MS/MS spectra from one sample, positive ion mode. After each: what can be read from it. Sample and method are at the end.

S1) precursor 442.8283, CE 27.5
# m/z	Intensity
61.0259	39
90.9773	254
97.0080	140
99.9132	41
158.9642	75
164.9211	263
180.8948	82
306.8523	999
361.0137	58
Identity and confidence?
Likely inorganic or metal-containing ion. Estimated probability 0.80. Retention 33.1 min.

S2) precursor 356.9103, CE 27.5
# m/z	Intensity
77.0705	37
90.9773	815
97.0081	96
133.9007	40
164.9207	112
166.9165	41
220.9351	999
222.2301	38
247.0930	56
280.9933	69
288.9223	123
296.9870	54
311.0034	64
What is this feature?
Likely inorganic or metal-containing ion. This scan alone may not settle the call. Estimated probability 0.78. Retention 33.2 min.

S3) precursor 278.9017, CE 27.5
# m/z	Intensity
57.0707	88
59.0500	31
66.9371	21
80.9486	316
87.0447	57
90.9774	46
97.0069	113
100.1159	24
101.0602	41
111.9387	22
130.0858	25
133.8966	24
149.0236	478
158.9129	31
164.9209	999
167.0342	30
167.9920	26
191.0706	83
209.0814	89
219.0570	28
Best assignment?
Low-mass fragments fit 57.0707 C4H9+. No confident formula. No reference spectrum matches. The spectrum may be mixed. Retention 33.1 min.

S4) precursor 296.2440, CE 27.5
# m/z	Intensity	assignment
54.9701	82
59.0500	357	C3H7O+
66.0684	999
67.0282	86
87.0447	306	C4H7O2+
89.0604	133	C4H9O2+
89.8685	77
90.9774	434
97.0062	269
101.0603	511	C5H9O2+ loss of C9H25NO3
101.0965	154	C6H13O+ loss of C8H21NO4
117.0915	377	C6H13O2+ loss of C8H21NO3
164.9210	171
166.9250	78
206.8969	81
209.7668	86
224.8437	96
229.0284	86
251.1859	114	C12H27O5+ loss of C2H7N
251.2394	85
262.1909	92
263.9890	92
What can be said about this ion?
Best ion formula, uncertain: C14H34NO5+. This spectrum alone may not be enough to confirm it. Estimated probability 0.76. The spectrum may be mixed. Retention 33.1 min.
Structure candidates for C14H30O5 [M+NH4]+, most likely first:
  1-[2-[2-[2-(2-ethoxyethoxy)ethoxy]ethoxy]ethoxy]butane, CCCCOCCOCCOCCOCCOCC, p=0.35
  not listed, p=0.65

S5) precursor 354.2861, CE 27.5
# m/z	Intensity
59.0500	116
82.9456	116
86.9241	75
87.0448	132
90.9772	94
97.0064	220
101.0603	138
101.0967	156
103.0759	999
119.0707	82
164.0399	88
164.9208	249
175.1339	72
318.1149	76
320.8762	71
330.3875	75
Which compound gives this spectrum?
Low-mass fragments fit 119.0707 C5H11O3+, 103.0759 C5H11O2+, 101.0967 C6H13O+, 101.0603 C5H9O2+, 87.0448 C4H7O2+, 59.0500 C3H7O+. No confident formula. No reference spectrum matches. Retention 33.1 min.

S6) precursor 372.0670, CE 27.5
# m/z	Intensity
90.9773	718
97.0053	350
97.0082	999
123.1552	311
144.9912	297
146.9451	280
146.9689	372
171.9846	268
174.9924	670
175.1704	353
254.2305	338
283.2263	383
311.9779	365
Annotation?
Likely inorganic or metal-containing ion. This scan alone may not settle the call. Estimated probability 0.78. Retention 33.1 min.

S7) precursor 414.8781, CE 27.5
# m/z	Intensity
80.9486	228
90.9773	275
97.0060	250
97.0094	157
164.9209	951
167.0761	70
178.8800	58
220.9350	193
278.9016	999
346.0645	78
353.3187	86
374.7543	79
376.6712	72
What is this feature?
Likely inorganic or metal-containing ion. Estimated probability 0.80. Retention 33.1 min.

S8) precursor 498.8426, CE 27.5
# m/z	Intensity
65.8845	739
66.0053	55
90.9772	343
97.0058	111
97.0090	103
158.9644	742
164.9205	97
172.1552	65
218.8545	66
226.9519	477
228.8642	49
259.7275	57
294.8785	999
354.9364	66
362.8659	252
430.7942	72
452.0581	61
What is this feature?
Likely inorganic or metal-containing ion. Estimated probability 0.80. The spectrum may be mixed. Retention 33.1 min.

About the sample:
Source: Homo sapiens
MS platform: Thermo Q Exactive Orbitrap
Study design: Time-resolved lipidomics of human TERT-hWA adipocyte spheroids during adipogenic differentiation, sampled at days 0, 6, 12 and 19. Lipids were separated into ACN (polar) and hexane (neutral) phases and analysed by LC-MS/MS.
Time: day 12
Strain: TERT-hWA
Treatment: adipogenic differentiation cocktail
Method: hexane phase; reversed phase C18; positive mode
Extract: hexane phase
Material: Adipocyte spheroids
Study: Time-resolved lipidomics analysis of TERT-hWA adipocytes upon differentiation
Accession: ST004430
